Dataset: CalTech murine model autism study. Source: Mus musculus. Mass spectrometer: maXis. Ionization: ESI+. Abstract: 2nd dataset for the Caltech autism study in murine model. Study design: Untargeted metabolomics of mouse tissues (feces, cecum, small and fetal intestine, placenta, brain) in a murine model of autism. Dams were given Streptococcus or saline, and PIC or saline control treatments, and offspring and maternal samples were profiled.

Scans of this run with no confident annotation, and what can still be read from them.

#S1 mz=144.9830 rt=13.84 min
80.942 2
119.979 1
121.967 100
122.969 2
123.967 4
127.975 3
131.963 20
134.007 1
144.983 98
Likely inorganic or metal-containing ion. This scan alone may not settle the call.

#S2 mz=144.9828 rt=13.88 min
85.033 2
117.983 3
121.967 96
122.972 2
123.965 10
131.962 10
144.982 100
Likely inorganic or metal-containing ion. This scan alone may not settle the call.

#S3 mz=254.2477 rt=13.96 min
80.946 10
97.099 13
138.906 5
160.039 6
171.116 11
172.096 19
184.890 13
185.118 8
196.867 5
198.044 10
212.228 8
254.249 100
Tentative composition C16H32NO+. This scan alone may not settle the call.

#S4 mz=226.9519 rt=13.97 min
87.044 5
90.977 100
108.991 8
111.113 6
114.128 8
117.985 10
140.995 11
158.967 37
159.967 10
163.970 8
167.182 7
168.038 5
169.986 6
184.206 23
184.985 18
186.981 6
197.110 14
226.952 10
Reads as salt cluster ion (C3HO4F3Na3+). This scan alone may not settle the call.

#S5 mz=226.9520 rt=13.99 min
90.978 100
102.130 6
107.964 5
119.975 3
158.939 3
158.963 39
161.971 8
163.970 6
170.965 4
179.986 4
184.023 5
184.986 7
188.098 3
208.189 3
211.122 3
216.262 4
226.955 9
Reads as salt cluster ion (C3HO4F3Na3+).

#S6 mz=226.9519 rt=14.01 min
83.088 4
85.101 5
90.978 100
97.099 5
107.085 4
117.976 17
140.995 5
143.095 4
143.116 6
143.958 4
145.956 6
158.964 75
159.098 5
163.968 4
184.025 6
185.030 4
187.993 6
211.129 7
Likely inorganic or metal-containing ion.

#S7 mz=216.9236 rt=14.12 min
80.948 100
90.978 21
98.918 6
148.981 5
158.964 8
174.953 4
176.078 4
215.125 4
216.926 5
Likely inorganic or metal-containing ion.

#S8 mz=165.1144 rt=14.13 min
80.948 5
81.046 7 C4H5N2+
96.923 5
123.063 9
124.087 21 C6H10N3+
125.071 9
147.095 8
148.087 20 C8H10N3+
155.986 7
165.114 100 C8H13N4+ (precursor)
Tentative composition C8H13N4+. This scan alone may not settle the call.

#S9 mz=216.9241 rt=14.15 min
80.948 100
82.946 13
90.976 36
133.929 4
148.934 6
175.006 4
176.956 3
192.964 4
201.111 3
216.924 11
Reads as salt cluster ion (C2O2ClF3Na3+).

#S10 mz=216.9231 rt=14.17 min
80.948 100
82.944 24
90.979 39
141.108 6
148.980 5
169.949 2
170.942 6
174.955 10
Reads as salt cluster ion (C2O2ClF3Na3+).

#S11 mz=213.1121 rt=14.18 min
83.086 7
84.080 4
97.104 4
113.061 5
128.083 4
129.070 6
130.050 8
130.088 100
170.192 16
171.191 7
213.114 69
No annotation.

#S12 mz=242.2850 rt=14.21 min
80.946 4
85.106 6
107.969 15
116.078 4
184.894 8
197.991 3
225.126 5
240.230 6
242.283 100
Tentative composition C16H36N+.

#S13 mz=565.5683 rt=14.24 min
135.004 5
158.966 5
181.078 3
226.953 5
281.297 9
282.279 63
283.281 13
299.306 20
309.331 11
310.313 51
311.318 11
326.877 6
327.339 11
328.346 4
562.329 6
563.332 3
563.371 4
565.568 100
Composition C36H73N2O2+; not identified further. This scan alone may not settle the call.

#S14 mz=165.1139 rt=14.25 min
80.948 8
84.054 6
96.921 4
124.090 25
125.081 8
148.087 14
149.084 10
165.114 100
Tentative composition C8H13N4+. This scan alone may not settle the call.

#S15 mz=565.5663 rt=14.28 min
135.003 4
158.964 4
186.949 3
252.878 3
281.296 16 C18H37N2+
282.280 73 C18H36NO+
283.282 16
299.306 18 C18H39N2O+
309.328 14 C20H41N2+
310.312 100 C20H40NO+
311.322 15
327.338 15 C20H43N2O+
328.353 5
362.932 3
430.936 5
562.331 5
563.366 4
565.567 83 C36H73N2O2+ (precursor)
[M+H]+ of C36H72N2O2; a weak lead is N-[2-(hexadecanoylamino)ethyl]octadecanamide, CCCCCCCCCCCCCCCCCC(=O)NCCNC(=O)CCCCCCCCCCCCCCC or something close to it.
Ranked candidates for C36H72N2O2 [M+H]+: N-[2-(hexadecanoylamino)ethyl]octadecanamide, CCCCCCCCCCCCCCCCCC(=O)NCCNC(=O)CCCCCCCCCCCCCCC, p=41% | other, p=59%

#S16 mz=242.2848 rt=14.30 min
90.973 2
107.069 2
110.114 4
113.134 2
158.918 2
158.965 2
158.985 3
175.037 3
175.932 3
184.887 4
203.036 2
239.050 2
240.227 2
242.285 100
Tentative composition C16H36N+. This scan alone may not settle the call.

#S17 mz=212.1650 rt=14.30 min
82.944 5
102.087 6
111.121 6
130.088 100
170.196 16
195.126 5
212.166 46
Composition C12H22NO2+; not identified further. This scan alone may not settle the call. Much of the strong signal is not assigned to this ion.

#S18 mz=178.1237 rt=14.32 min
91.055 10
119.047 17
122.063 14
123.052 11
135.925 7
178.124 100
Composition C11H16NO+; not identified further. This scan alone may not settle the call.

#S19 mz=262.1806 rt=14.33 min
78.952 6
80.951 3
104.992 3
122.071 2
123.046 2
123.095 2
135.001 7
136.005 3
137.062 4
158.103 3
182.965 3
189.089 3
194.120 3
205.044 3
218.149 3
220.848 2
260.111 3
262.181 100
Tentative composition C16H24NO2+. This scan alone may not settle the call.

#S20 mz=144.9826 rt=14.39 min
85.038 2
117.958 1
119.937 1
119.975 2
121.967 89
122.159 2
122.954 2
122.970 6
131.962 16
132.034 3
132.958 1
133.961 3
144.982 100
Likely inorganic or metal-containing ion.

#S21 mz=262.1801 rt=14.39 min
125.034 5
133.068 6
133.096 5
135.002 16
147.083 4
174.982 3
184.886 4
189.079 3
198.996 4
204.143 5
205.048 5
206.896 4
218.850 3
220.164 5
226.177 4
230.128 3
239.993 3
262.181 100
Tentative composition C16H24NO2+. This scan alone may not settle the call.

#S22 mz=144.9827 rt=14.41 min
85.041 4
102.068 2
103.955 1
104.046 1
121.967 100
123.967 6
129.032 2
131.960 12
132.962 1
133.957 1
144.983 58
Likely inorganic or metal-containing ion.

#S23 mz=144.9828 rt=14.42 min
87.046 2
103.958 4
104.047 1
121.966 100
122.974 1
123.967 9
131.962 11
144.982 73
Likely inorganic or metal-containing ion. This scan alone may not settle the call.

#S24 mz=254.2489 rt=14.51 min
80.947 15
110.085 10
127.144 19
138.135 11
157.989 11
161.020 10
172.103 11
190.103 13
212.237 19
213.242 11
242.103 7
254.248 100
Composition C16H32NO+; not identified further. This scan alone may not settle the call.

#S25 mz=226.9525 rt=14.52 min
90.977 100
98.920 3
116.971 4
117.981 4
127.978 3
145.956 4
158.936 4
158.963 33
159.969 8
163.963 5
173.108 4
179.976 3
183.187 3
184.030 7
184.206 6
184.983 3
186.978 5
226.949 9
Likely inorganic or metal-containing ion.
